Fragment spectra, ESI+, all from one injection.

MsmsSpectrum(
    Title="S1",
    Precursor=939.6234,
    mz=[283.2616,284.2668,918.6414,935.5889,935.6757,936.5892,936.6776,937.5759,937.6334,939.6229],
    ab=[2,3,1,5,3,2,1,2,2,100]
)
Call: Best ion formula, uncertain: C46H92NaO17+. A better scan would help confirm this. It comes off at 434 s.

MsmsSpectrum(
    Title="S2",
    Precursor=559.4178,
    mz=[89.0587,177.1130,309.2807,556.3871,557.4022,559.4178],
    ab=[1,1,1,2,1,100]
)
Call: Best ion formula, uncertain: C29H60NaO8+. A better scan would help confirm this. It comes off at 435 s.

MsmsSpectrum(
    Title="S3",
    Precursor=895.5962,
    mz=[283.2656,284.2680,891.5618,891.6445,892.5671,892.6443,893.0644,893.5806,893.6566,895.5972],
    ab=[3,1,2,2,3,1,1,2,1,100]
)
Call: Best ion formula, uncertain: C44H88NaO16+. Another ion of the same compound would help confirm this. It comes off at 435 s.

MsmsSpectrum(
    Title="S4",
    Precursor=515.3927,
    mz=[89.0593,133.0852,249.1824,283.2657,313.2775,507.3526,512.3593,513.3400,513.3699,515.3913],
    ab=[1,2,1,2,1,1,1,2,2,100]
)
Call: Best ion formula, uncertain: C27H56NaO7+. A better scan would help confirm this. It comes off at 435 s.

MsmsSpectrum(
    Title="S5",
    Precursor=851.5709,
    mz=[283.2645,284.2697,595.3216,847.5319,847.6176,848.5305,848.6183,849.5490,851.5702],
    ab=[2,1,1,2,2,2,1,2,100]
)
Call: Best ion formula, uncertain: C42H84NaO15+. Another ion of the same compound would help confirm this. It comes off at 436 s.

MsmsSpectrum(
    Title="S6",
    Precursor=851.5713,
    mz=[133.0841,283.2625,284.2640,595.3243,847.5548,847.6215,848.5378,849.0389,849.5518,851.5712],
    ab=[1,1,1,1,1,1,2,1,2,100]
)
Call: Best ion formula, uncertain: C42H84NaO15+. Another ion of the same compound would help confirm this. It comes off at 436 s.

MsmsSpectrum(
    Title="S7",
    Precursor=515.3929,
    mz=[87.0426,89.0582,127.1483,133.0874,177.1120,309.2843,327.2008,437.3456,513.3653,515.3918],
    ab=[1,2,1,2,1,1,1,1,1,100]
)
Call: Best ion formula, uncertain: C27H56NaO7+. A better scan would help confirm this. It comes off at 437 s.

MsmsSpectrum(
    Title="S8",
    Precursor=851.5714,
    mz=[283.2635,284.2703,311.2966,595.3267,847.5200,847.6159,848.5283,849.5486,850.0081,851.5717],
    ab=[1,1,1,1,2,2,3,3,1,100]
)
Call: Best ion formula, uncertain: C42H84NaO15+. Another ion of the same compound would help confirm this. It comes off at 438 s.

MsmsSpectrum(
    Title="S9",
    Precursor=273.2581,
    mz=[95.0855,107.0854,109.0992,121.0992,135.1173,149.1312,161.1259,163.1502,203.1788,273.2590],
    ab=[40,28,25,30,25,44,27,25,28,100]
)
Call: Low-mass fragments fit 135.1173 C10H15+, 107.0854 C8H11+, 95.0855 C7H11+. It comes off at 438 s.

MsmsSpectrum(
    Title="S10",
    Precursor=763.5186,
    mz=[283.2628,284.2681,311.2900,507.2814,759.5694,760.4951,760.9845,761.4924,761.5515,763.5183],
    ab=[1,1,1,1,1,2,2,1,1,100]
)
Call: Best ion formula, uncertain: C38H76NaO13+. It comes off at 439 s.

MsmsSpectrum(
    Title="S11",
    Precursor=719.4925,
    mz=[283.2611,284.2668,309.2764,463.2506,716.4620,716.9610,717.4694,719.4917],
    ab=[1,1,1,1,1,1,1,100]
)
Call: Best ion formula, uncertain: C36H72NaO12+. A better scan would help confirm this. It comes off at 440 s.

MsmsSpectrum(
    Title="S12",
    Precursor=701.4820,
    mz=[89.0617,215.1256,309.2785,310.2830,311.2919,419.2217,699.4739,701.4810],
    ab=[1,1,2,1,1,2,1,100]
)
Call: Best ion formula, uncertain: C36H70NaO11+. A better scan would help confirm this. It comes off at 447 s.

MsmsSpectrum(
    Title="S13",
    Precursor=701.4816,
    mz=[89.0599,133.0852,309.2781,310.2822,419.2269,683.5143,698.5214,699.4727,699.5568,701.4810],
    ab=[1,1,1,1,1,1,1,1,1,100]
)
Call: Best ion formula, uncertain: C36H70NaO11+. It comes off at 448 s.

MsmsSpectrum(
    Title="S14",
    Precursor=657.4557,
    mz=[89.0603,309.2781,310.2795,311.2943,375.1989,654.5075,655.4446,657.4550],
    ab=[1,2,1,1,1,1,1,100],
    ann=["","C20H37O2+","","C20H39O2+","C16H32NaO8+","","","precursor"]
)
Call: Tentatively CCCCCCCCC=CCCCCCCCC(=O)OCCOCCOCCOCCOCCOCCOCCOCCO or a related isomer (C34H66O10, [M+Na]+). Class: Fatty Acyls. It comes off at 449 s.
Possible structures for C34H66O10 [M+Na]+ (probability): CCCCCCCCC=CCCCCCCCC(=O)OCCOCCOCCOCCOCCOCCOCCOCCO: 0.60; not listed: 0.40

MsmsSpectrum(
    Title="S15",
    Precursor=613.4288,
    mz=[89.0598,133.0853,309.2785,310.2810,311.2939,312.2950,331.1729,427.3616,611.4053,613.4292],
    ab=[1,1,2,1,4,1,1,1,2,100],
    ann=["","","C20H37O2+","","C20H39O2+","","C14H28NaO7+","","","precursor"]
)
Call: C32H62NaO9+; most likely C32H62O9 as [M+Na]+. No structure assigned. It comes off at 449 s.
Possible structures for C32H62O9 [M+Na]+ (probability): CCCCCCCCC=CCCCCCCCC(=O)OCCOCCOCCOCCOCCOCCOCCO (in silico): 0.15; CCCCCCCCC=CCCCCCCCCOCCOCC(OCCO)C1OCC(OCCO)C1OCCO: 0.12; not listed: 0.73

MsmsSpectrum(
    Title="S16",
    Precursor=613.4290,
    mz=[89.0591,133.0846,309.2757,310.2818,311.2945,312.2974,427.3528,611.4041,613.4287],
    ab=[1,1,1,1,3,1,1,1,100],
    ann=["","","C18H38NaO2+","","C20H39O2+","","","","precursor"]
)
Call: C32H62NaO9+; most likely C32H62O9 as [M+Na]+. No structure assigned. Class: Fatty Acyls. A better scan would help confirm this. It comes off at 449 s.
Possible structures for C32H62O9 [M+Na]+ (probability): CCCCCCCCC=CCCCCCCCC(=O)OCCOCCOCCOCCOCCOCCOCCO (in silico): 0.13; not listed: 0.87

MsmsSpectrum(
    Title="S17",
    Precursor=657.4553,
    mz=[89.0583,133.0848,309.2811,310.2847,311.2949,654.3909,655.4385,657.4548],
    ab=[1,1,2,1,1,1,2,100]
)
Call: Best ion formula, uncertain: C34H66NaO10+. A better scan would help confirm this. It comes off at 449 s.

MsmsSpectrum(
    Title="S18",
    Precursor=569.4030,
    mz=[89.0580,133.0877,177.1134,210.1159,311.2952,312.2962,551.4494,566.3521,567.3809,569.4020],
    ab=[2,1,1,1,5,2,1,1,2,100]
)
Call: Best ion formula, uncertain: C30H58NaO8+. A better scan would help confirm this. It comes off at 450 s.

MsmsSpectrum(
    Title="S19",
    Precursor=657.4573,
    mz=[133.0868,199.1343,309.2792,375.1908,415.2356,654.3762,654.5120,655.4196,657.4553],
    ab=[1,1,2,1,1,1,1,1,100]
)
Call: Best ion formula, uncertain: C34H66NaO10+. A better scan would help confirm this. It comes off at 451 s.

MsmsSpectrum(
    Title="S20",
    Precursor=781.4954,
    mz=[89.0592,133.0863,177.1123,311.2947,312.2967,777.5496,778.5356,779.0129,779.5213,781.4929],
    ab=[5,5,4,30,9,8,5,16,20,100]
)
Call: Low-mass fragments fit 133.0863 C6H13O3+, 89.0592 C4H9O2+. Possible markers: 133.0863 (polyethylene glycol unit), 89.0592 (polyethylene glycol unit). It comes off at 453 s.

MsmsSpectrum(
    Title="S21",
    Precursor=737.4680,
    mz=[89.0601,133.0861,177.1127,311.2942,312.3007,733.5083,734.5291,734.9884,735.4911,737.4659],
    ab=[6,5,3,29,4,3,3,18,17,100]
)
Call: Low-mass fragments fit 133.0861 C6H13O3+, 89.0601 C4H9O2+. Possible markers: 133.0861 (polyethylene glycol unit), 89.0601 (polyethylene glycol unit). It comes off at 455 s.

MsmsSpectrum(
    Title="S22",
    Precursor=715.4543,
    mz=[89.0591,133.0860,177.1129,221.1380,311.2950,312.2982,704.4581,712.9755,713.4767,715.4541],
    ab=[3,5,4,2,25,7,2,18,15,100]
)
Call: Low-mass fragments fit 133.0860 C6H13O3+, 89.0591 C4H9O2+. Possible markers: 133.0860 (polyethylene glycol unit). It comes off at 455 s.

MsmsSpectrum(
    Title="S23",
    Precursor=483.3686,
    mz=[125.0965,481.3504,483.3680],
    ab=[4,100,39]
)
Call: Best ion formula, uncertain: C28H51O6+. A better scan would help confirm this. It comes off at 457 s.

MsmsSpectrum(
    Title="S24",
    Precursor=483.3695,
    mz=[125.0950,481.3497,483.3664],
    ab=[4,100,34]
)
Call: Best ion formula, uncertain: C28H51O6+. A better scan would help confirm this. It comes off at 458 s.

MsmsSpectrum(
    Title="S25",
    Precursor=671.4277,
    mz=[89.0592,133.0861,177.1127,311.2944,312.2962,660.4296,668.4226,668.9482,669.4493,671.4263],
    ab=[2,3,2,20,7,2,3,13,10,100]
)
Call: Low-mass fragments fit 133.0861 C6H13O3+, 89.0592 C4H9O2+. It comes off at 458 s.

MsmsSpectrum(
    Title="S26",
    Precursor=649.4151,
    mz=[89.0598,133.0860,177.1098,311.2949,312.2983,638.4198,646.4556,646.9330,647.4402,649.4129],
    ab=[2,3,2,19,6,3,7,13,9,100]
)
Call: Low-mass fragments fit 133.0860 C6H13O3+, 89.0598 C4H9O2+. It comes off at 459 s.

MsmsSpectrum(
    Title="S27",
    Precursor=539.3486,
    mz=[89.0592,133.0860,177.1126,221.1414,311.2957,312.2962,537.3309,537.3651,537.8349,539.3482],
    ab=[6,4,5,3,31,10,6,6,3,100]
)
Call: Low-mass fragments fit 133.0860 C6H13O3+, 89.0592 C4H9O2+. Possible markers: 89.0592 (polyethylene glycol unit). It comes off at 463 s.

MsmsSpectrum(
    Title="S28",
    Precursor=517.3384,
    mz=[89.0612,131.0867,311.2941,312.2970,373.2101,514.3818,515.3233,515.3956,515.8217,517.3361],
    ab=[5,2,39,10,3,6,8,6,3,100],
    ann=["","","C20H39O2+","","","","","","","precursor"]
)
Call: Best ion formula, uncertain: C27H49O9+. A better scan would help confirm this. It comes off at 465 s.

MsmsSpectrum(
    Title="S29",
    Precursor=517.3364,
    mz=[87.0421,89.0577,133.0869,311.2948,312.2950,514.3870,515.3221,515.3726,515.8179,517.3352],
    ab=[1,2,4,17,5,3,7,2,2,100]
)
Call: Best ion formula, uncertain: C27H49O9+. It comes off at 465 s.

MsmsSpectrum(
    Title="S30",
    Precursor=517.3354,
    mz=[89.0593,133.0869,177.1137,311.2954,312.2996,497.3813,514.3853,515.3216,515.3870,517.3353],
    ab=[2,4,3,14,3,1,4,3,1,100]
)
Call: Best ion formula, uncertain: C27H49O9+. A better scan would help confirm this. It comes off at 466 s.

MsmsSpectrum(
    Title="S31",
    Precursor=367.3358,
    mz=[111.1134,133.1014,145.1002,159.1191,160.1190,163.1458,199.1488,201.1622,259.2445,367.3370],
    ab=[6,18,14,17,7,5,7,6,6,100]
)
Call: Tentatively 7alpha-Hydroxycholesterol, CC(C)CCCC(C)C1CCC2C3C(O)C=C4CC(O)CCC4(C)C3CCC12C or a related isomer (C27H46O2, [M+H-2H2O]+). It comes off at 467 s.

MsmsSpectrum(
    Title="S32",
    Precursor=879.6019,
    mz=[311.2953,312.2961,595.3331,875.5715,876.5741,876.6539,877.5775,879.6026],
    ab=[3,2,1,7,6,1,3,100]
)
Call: Best ion formula, uncertain: C44H88NaO15+. Another ion of the same compound would help confirm this. It comes off at 468 s.

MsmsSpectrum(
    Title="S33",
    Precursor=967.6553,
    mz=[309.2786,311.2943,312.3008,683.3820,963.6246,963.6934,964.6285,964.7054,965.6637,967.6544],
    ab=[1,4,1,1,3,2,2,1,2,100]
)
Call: Best ion formula, uncertain: C48H96NaO17+. Another ion of the same compound would help confirm this. It comes off at 468 s.

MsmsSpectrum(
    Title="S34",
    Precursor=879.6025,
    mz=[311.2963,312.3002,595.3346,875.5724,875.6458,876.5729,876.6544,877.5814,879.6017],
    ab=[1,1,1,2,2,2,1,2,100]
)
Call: Best ion formula, uncertain: C44H88NaO15+. Another ion of the same compound would help confirm this. It comes off at 468 s.
